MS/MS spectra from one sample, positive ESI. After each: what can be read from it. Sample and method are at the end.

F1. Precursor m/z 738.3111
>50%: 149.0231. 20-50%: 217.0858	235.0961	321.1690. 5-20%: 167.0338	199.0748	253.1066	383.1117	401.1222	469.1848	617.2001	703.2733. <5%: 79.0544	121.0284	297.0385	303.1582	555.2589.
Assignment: Neutral losses: H2O + NH3 to 703.2733. Candidate ion formulas, none certain: C39H48NO13+ 0.63. Assuming C39H48NO13+: fragments: 703.2733 C39H43O12+, 555.2589 C31H39O9+, 469.1848 C26H29O8+, 401.1222 C21H21O8+, 383.1117 C21H19O7+, 321.1690 C18H25O5+, 253.1066 C13H17O5+, 235.0961 C13H15O4+, 217.0858 C13H13O3+, 199.0748 C13H11O2+, 167.0338 C8H7O4+, 149.0231 C8H5O3+. Retention 6.5 min.

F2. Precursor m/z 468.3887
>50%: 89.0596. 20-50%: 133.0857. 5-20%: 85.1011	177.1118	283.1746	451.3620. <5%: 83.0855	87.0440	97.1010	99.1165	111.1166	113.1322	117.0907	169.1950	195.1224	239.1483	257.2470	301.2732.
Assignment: Ion C24H54NO7+, likely [M+NH4]+ of C24H50O7; structure open. Likely class: Organooxygen compounds. (p = 0.82). Retention 6.6 min.
Candidates for C24H50O7 [M+NH4]+, with the chance of each: 0.38 Hexaethylene glycol monododecyl ether, CCCCCCCCCCCCOCCOCCOCCOCCOCCOCCO; 0.05 CCCCCCCCCCC(C)OCCOCCOCCOCCOCCOCCO (in silico); 0.57 none of these
Assigned peaks: 85.1011 C6H13+; 257.2470 C16H33O2+; 283.1746 C12H27O7+ (loss of C12H27N); 451.3620 C24H51O7+ (loss of NH3)

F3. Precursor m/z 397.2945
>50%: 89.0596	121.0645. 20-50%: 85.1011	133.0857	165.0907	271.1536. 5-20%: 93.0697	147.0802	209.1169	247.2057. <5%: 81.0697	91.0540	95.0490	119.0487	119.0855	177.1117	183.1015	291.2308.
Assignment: Tentatively nonoxynol 4, CCCCCCCCCc1ccc(OCCOCCOCCOCCO)cc1 or a related isomer (C23H40O5, [M+H]+). (p = 0.51). Retention 6.4 min.
Candidates for C23H40O5 [M+H]+, with the chance of each: 0.25 CCCCCCC(C)(C)c1ccc(OCCOCCOCCOCCO)cc1; 0.19 nonoxynol 4, CCCCCCCCCc1ccc(OCCOCCOCCOCCO)cc1; 0.56 none of these
Assigned peaks: 85.1011 C6H13+; 91.0540 C7H7+; 93.0697 C7H9+; 95.0490 C6H7O+; 121.0645 C8H9O+; 147.0802 C10H11O+; 165.0907 C10H13O2+; 209.1169 C12H17O3+ (loss of C11H24O2); 247.2057 C17H27O+ (loss of C6H14O4); 271.1536 C14H23O5+ (loss of C9H18)

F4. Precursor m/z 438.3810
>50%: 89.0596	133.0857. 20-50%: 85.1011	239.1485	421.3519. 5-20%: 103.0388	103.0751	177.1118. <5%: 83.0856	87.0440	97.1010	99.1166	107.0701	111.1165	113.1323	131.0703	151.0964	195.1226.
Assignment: By mass alone: 133.0857 C6H13O3+, 103.0751 C5H11O2+, 103.0388 C4H7O3+, 89.0596 C4H9O2+, 85.1011 C6H13+. Possible markers: 133.0857 (polyethylene glycol unit), 89.0596 (polyethylene glycol unit). Retention 6.6 min.

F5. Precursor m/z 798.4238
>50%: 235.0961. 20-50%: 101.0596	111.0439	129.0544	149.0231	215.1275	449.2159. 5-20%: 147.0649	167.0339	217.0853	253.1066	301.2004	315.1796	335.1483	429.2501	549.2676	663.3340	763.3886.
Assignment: Neutral losses: H2O + NH3 to 763.3886. By mass alone: 147.0649 C6H11O4+, 129.0544 C6H9O3+, 111.0439 C6H7O2+, 101.0596 C5H9O2+. Retention 6.4 min.

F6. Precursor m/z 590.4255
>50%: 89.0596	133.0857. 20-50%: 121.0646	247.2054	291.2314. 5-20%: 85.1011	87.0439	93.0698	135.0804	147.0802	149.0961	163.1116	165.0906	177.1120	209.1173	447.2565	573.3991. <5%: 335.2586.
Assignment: Tentatively CCCCCCCCCc1ccc(OCCOCCOCCOCCOCCOCCOCCOCCO)cc1 or a related isomer (C31H56O9, [M+NH4]+). Likely class: Phenol ethers. (p = 0.52). Retention 6.4 min.
Candidates for C31H56O9 [M+NH4]+, with the chance of each: 0.30 CCCCCCCCCc1ccc(OCCOCCOCCOCCOCCOCCOCCOCCO)cc1; 0.20 CCCCCCC(C)(C)c1ccc(OCCOCCOCCOCCOCCOCCOCCOCCO)cc1; 0.50 none of these
Assigned peaks: 85.1011 C6H13+; 87.0439 C4H7O2+; 93.0698 C7H9+; 121.0646 C8H9O+; 135.0804 C9H11O+; 147.0802 C10H11O+; 149.0961 C10H13O+; 163.1116 C11H15O+; 165.0906 C10H13O2+; 209.1173 C12H17O3+; 247.2054 C17H27O+; 291.2314 C19H31O2+; 573.3991 C31H57O9+ (loss of NH3)

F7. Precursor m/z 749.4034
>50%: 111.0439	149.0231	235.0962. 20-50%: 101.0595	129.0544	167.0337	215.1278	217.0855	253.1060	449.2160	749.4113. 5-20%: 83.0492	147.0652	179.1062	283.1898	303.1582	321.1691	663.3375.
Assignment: Candidate ion formulas, none certain: C47H57O8+ 0.56. If right, neutral C47H56O8, [M+H]+. Assuming C47H57O8+: fragment formulas: 449.2160 C24H33O8+, 321.1691 C18H25O5+, 303.1582 C18H23O4+, 283.1898 C16H27O4+, 253.1060 C13H17O5+, 235.0962 C13H15O4+, 217.0855 C13H13O3+, 215.1278 C11H19O4+, 179.1062 C11H15O2+, 167.0337 C8H7O4+, 149.0231 C8H5O3+, 147.0652 C6H11O4+, 129.0544 C6H9O3+, 111.0439 C6H7O2+, 101.0595 C5H9O2+, 83.0492 C5H7O+. Retention 6.6 min.

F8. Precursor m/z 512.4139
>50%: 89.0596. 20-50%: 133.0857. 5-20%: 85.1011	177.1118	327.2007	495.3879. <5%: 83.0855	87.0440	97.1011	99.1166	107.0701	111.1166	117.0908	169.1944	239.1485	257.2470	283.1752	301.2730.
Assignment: Likely Dodecylheptaglycol, CCCCCCCCCCCCOCCOCCOCCOCCOCCOCCOCCO or a close isomer (C26H54O8, [M+NH4]+). Likely class: Organooxygen compounds. (p = 0.70). Retention 6.5 min.
Candidates for C26H54O8 [M+NH4]+, with the chance of each: 0.70 Dodecylheptaglycol, CCCCCCCCCCCCOCCOCCOCCOCCOCCOCCOCCO; 0.30 none of these
Assigned peaks: 85.1011 C6H13+; 87.0440 C4H7O2+; 89.0596 C4H9O2+; 133.0857 C6H13O3+; 177.1118 C8H17O4+; 257.2470 C16H33O2+; 327.2007 C14H31O8+ (loss of C12H27N); 495.3879 C26H55O8+ (loss of NH3)

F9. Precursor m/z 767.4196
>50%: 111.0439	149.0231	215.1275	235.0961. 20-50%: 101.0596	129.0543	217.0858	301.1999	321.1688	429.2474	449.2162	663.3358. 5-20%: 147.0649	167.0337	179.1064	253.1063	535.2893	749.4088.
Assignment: Best ion formula, uncertain: C40H63O14+. This ion alone may not settle the call. (p = 0.74). Retention 6.6 min.
Assigned peaks: 101.0596 C5H9O2+; 111.0439 C6H7O2+; 129.0543 C6H9O3+; 147.0649 C6H11O4+; 149.0231 C8H5O3+; 167.0337 C8H7O4+; 179.1064 C11H15O2+; 215.1275 C11H19O4+; 217.0858 C13H13O3+; 235.0961 C13H15O4+; 253.1063 C13H17O5+; 301.1999 C16H29O5+; 321.1688 C18H25O5+; 429.2474 C22H37O8+; 449.2162 C24H33O8+; 535.2893 C29H43O9+; 663.3358 C35H51O12+ (loss of C5H12O2); 749.4088 C40H61O13+ (loss of H2O)

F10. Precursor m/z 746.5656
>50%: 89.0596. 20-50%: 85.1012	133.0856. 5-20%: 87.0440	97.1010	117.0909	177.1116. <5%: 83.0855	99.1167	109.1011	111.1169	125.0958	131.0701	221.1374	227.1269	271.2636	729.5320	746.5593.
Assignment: By mass alone: 133.0856 C6H13O3+, 117.0909 C6H13O2+, 97.1010 C7H13+, 89.0596 C4H9O2+, 87.0440 C4H7O2+, 85.1012 C6H13+. Possible markers: 133.0856 (polyethylene glycol unit), 89.0596 (polyethylene glycol unit). Retention 6.4 min.

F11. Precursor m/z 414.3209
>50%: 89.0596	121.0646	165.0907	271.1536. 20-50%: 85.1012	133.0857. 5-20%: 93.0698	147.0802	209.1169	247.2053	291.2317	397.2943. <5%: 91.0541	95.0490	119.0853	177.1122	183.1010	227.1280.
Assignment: Ion C23H44NO5+, likely [M+NH4]+ of C23H40O5; structure open. (p = 1.00). Retention 6.4 min.
Candidates for C23H40O5 [M+NH4]+, with the chance of each: 0.30 CCCCCCC(C)(C)c1ccc(OCCOCCOCCOCCO)cc1; 0.70 none of these
Assigned peaks: 85.1012 C6H13+; 91.0541 C7H7+; 93.0698 C7H9+; 121.0646 C8H9O+; 147.0802 C10H11O+; 165.0907 C10H13O2+; 183.1010 C10H15O3+; 209.1169 C12H17O3+; 271.1536 C14H23O5+ (loss of C9H21N); 397.2943 C23H41O5+ (loss of NH3)

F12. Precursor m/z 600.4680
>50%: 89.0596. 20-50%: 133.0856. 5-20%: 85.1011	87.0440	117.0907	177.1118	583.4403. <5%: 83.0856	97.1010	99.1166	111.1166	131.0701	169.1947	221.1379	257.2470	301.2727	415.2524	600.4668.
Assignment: Tentatively CCCCCCCCCCOCC(C)OCC(C)OCCOCCOCCOCCOCCOCCOCCO or a related isomer (C30H62O10, [M+NH4]+). Likely class: Organooxygen compounds. (p = 0.51). Retention 6.5 min.
Candidates for C30H62O10 [M+NH4]+, with the chance of each: 0.51 CCCCCCCCCCOCC(C)OCC(C)OCCOCCOCCOCCOCCOCCOCCO; 0.03 Polidocanol, CCCCCCCCCCCCOCCOCCOCCOCCOCCOCCOCCOCCOCCO; 0.46 none of these
Assigned peaks: 85.1011 C6H13+; 87.0440 C4H7O2+; 89.0596 C4H9O2+; 117.0907 C6H13O2+; 133.0856 C6H13O3+; 177.1118 C8H17O4+; 583.4403 C30H63O10+ (loss of NH3); 600.4668 C30H66NO10+ (precursor)

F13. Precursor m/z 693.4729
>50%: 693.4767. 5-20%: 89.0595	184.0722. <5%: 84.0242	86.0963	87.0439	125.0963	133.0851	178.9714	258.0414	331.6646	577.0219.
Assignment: By mass alone: 125.0963 C8H13O+, 89.0595 C4H9O2+, 87.0439 C4H7O2+, 86.0963 C5H12N+. Possible markers: 89.0595 (polyethylene glycol unit). Retention 6.5 min.

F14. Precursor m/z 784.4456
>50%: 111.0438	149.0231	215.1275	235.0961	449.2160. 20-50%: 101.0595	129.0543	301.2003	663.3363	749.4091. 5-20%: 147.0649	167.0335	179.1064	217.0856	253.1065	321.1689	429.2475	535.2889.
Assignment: Ion C40H66NO14+, likely [M+NH4]+ of C40H62O14; structure open. (p = 0.76). Retention 6.5 min.
Assigned peaks: 101.0595 C5H9O2+; 111.0438 C6H7O2+; 129.0543 C6H9O3+; 147.0649 C6H11O4+; 149.0231 C8H5O3+; 167.0335 C8H7O4+; 179.1064 C11H15O2+; 215.1275 C11H19O4+; 217.0856 C13H13O3+; 235.0961 C13H15O4+; 253.1065 C13H17O5+; 301.2003 C16H29O5+; 321.1689 C18H25O5+; 429.2475 C22H37O8+; 449.2160 C24H33O8+; 535.2889 C29H43O9+; 749.4091 C40H61O13+ (loss of H2O + NH3)

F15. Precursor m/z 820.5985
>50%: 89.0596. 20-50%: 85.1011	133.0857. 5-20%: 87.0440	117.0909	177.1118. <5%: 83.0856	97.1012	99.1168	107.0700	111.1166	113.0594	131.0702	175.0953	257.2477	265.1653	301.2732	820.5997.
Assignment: Tentatively CCCCCCCCCCCCOCCOCCOCCOCCOCCOCCOCCOCCOCCOCCOCCOCCOCCOCCO or a related isomer (C40H82O15, [M+NH4]+). Likely class: Organooxygen compounds. (p = 0.56). Retention 6.4 min.
Candidates for C40H82O15 [M+NH4]+, with the chance of each: 0.56 CCCCCCCCCCCCOCCOCCOCCOCCOCCOCCOCCOCCOCCOCCOCCOCCOCCOCCO; 0.44 none of these
Assigned peaks: 85.1011 C6H13+; 87.0440 C4H7O2+; 89.0596 C4H9O2+; 117.0909 C6H13O2+; 133.0857 C6H13O3+; 177.1118 C8H17O4+; 820.5997 C40H86NO15+ (precursor)

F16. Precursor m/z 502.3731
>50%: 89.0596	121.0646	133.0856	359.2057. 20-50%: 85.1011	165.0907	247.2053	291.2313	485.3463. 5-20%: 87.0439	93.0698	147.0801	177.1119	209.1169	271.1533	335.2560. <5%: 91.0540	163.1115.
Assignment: Tentatively CCCCCCCCCc1ccc(OCCOCCOCCOCCOCCOCCO)cc1 or a related isomer (C27H48O7, [M+NH4]+). Likely class: Benzene and substituted derivatives. (p = 0.51). Retention 6.4 min.
Candidates for C27H48O7 [M+NH4]+, with the chance of each: 0.21 CCCCCCC(C)(C)c1ccc(OCCOCCOCCOCCOCCOCCO)cc1; 0.14 CCCCCCCCCc1ccc(OCCOCCOCCOCCOCCOCCO)cc1; 0.65 none of these
Assigned peaks: 85.1011 C6H13+; 87.0439 C4H7O2+; 91.0540 C7H7+; 93.0698 C7H9+; 121.0646 C8H9O+; 147.0801 C10H11O+; 163.1115 C11H15O+; 165.0907 C10H13O2+; 209.1169 C12H17O3+; 247.2053 C17H27O+; 271.1533 C14H23O5+; 359.2057 C18H31O7+ (loss of C9H21N); 485.3463 C27H49O7+ (loss of NH3)

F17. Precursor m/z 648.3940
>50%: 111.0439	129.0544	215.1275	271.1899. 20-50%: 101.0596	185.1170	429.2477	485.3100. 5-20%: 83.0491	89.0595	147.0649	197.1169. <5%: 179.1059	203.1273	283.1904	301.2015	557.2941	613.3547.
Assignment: Candidate ion formulas, none certain: C32H58NO12+ 0.78. If right, neutral C32H54O12, [M+NH4]+. Assuming C32H58NO12+: fragments: 485.3100 C26H45O8+, 429.2477 C22H37O8+, 271.1899 C15H27O4+, 215.1275 C11H19O4+, 197.1169 C11H17O3+, 185.1170 C10H17O3+, 179.1059 C11H15O2+, 147.0649 C6H11O4+, 129.0544 C6H9O3+, 111.0439 C6H7O2+, 101.0596 C5H9O2+, 89.0595 C4H9O2+, 83.0491 C5H7O+. Retention 6.5 min.

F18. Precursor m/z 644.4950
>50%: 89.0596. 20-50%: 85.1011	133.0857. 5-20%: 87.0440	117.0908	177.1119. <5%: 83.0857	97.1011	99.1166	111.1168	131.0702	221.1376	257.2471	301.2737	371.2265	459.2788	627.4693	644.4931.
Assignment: Tentatively CCCCCCCCCCCCOCCOCCOCCOCCOCCOCCOCCOCCOCCOCCO or a related isomer (C32H66O11, [M+NH4]+). Likely class: Organooxygen compounds. (p = 0.67). Retention 6.5 min.
Candidates for C32H66O11 [M+NH4]+, with the chance of each: 0.67 CCCCCCCCCCCCOCCOCCOCCOCCOCCOCCOCCOCCOCCOCCO; 0.03 CC(C)CC(C)CC(CC(C)C)OCCOCCOCCOCCOCCOCCOCCOCCOCCOCCO; 0.30 none of these
Assigned peaks: 85.1011 C6H13+; 87.0440 C4H7O2+; 89.0596 C4H9O2+; 97.1011 C7H13+; 99.1166 C7H15+; 117.0908 C6H13O2+; 133.0857 C6H13O3+; 177.1119 C8H17O4+; 644.4931 C32H70NO11+ (precursor)

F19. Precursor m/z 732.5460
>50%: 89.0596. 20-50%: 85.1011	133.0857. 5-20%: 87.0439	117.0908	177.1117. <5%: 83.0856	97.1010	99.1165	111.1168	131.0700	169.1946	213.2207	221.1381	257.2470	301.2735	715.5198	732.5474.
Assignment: Tentatively CCCCCCCCCCCCOCCOCCOCCOCCOCCOCCOCCOCCOCCOCCOCCOCCO or a related isomer (C36H74O13, [M+NH4]+). Likely class: Organooxygen compounds. (p = 0.55). Retention 6.5 min.
Candidates for C36H74O13 [M+NH4]+, with the chance of each: 0.55 CCCCCCCCCCCCOCCOCCOCCOCCOCCOCCOCCOCCOCCOCCOCCOCCO; 0.45 none of these
Assigned peaks: 85.1011 C6H13+; 87.0439 C4H7O2+; 89.0596 C4H9O2+; 117.0908 C6H13O2+; 133.0857 C6H13O3+; 177.1117 C8H17O4+; 257.2470 C16H33O2+; 732.5474 C36H78NO13+ (precursor)

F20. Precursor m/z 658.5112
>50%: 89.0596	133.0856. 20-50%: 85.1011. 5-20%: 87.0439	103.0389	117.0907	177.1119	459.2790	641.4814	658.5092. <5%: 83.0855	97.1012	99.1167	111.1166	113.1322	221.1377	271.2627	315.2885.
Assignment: Tentatively C13-Alcohol-10-ethoxylate, CCCCCCCCCCCCCOCCOCCOCCOCCOCCOCCOCCOCCOCCOCCO or a related isomer (C33H68O11, [M+NH4]+). Likely class: Organooxygen compounds. (p = 0.52). Retention 6.5 min.
Candidates for C33H68O11 [M+NH4]+, with the chance of each: 0.41 C13-Alcohol-10-ethoxylate, CCCCCCCCCCCCCOCCOCCOCCOCCOCCOCCOCCOCCOCCOCCO; 0.05 CC(C)CCCCCCCCCCOCCOCCOCCOCCOCCOCCOCCOCCOCCOCCO; 0.54 none of these
Assigned peaks: 85.1011 C6H13+; 87.0439 C4H7O2+; 89.0596 C4H9O2+; 103.0389 C4H7O3+; 117.0907 C6H13O2+; 133.0856 C6H13O3+; 177.1119 C8H17O4+; 221.1377 C10H21O5+; 315.2885 C19H39O3+; 459.2790 C20H43O11+ (loss of C13H29N); 641.4814 C33H69O11+ (loss of NH3); 658.5092 C33H72NO11+ (precursor)

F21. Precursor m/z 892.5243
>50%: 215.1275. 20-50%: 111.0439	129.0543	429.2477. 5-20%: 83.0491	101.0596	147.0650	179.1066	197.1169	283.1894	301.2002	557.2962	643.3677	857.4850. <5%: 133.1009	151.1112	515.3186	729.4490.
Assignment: Best ion formula, uncertain: C44H78NO17+. (p = 0.60). Retention 6.5 min.
Assigned peaks: 83.0491 C5H7O+; 101.0596 C5H9O2+; 111.0439 C6H7O2+; 129.0543 C6H9O3+; 147.0650 C6H11O4+; 179.1066 C11H15O2+; 197.1169 C11H17O3+; 215.1275 C11H19O4+; 283.1894 C16H27O4+; 301.2002 C16H29O5+; 429.2477 C22H37O8+; 557.2962 C28H45O11+; 643.3677 C33H55O12+; 857.4850 C44H73O16+ (loss of H2O + NH3)

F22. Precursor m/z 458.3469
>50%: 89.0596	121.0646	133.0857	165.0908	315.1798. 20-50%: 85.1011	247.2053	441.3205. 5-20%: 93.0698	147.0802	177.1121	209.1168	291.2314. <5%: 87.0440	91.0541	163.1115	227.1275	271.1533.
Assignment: Tentatively CCCCCCCCCc1ccc(OCCOCCOCCOCCOCCO)cc1 or a related isomer (C25H44O6, [M+NH4]+). Likely class: Benzene and substituted derivatives. (p = 0.51). Retention 6.4 min.
Candidates for C25H44O6 [M+NH4]+, with the chance of each: 0.28 CCCCCCC(C)(C)c1ccc(OCCOCCOCCOCCOCCO)cc1; 0.14 CCCCCCCCCc1ccc(OCCOCCOCCOCCOCCO)cc1; 0.58 none of these
Assigned peaks: 85.1011 C6H13+; 91.0541 C7H7+; 93.0698 C7H9+; 121.0646 C8H9O+; 147.0802 C10H11O+; 165.0908 C10H13O2+; 209.1168 C12H17O3+; 227.1275 C12H19O4+; 247.2053 C17H27O+; 315.1798 C16H27O6+ (loss of C9H21N); 441.3205 C25H45O6+ (loss of NH3)

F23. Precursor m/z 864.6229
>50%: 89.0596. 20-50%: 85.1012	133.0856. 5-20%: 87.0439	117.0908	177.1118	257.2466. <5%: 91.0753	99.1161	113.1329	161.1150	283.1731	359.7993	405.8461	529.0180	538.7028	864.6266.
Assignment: Ion C42H90NO16+, likely [M+NH4]+ of C42H86O16; structure open. Likely class: Organooxygen compounds. (p = 0.89). Retention 6.4 min.
Candidates for C42H86O16 [M+NH4]+, with the chance of each: 0.30 CCCCCCCCCCCCOCCOCCOCCOCCOCCOCCOCCOCCOCCOCCOCCOCCOCCOCCOCCO; 0.70 none of these
Assigned peaks: 85.1012 C6H13+; 87.0439 C4H7O2+; 89.0596 C4H9O2+; 117.0908 C6H13O2+; 133.0856 C6H13O3+; 177.1118 C8H17O4+; 257.2466 C16H33O2+; 864.6266 C42H90NO16+ (precursor)

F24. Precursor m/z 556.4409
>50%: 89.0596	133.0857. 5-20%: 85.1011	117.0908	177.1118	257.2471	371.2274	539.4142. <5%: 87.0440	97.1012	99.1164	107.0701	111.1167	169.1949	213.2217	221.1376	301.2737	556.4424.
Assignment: Tentatively Octaethylene glycol monododecyl ether, CCCCCCCCCCCCOCCOCCOCCOCCOCCOCCOCCOCCO or a related isomer (C28H58O9, [M+NH4]+). Likely class: Organooxygen compounds. (p = 0.58). Retention 6.6 min.
Candidates for C28H58O9 [M+NH4]+, with the chance of each: 0.58 Octaethylene glycol monododecyl ether, CCCCCCCCCCCCOCCOCCOCCOCCOCCOCCOCCOCCO; 0.42 none of these
Assigned peaks: 85.1011 C6H13+; 89.0596 C4H9O2+; 97.1012 C7H13+; 117.0908 C6H13O2+; 133.0857 C6H13O3+; 177.1118 C8H17O4+; 257.2471 C16H33O2+; 301.2737 C18H37O3+; 371.2274 C16H35O9+ (loss of C12H27N); 539.4142 C28H59O9+ (loss of NH3); 556.4424 C28H62NO9+ (precursor)

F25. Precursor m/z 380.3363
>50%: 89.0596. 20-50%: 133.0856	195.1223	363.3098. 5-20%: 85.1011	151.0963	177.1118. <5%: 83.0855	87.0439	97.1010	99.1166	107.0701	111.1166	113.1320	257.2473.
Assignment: Likely 3,6,9,12-Tetraoxatetracosan-1-ol, CCCCCCCCCCCCOCCOCCOCCOCCO or a close isomer (C20H42O5, [M+NH4]+). Likely class: Organooxygen compounds. (p = 0.83). Retention 6.6 min.
Candidates for C20H42O5 [M+NH4]+, with the chance of each: 0.83 3,6,9,12-Tetraoxatetracosan-1-ol, CCCCCCCCCCCCOCCOCCOCCOCCO; 0.06 2-[2-[2-[2-(3-methylundecoxy)ethoxy]ethoxy]ethoxy]ethanol, CCCCCCCCC(C)CCOCCOCCOCCOCCO; 0.11 none of these
Assigned peaks: 85.1011 C6H13+; 107.0701 C4H11O3+; 151.0963 C6H15O4+; 195.1223 C8H19O5+ (loss of C12H27N); 363.3098 C20H43O5+ (loss of NH3)

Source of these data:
Organism listed for the study: Homo sapiens
Instrument: Q Exactive
Setting: house
Extract: ethanol
Material: surface swab
Title: Homechem LCMS data
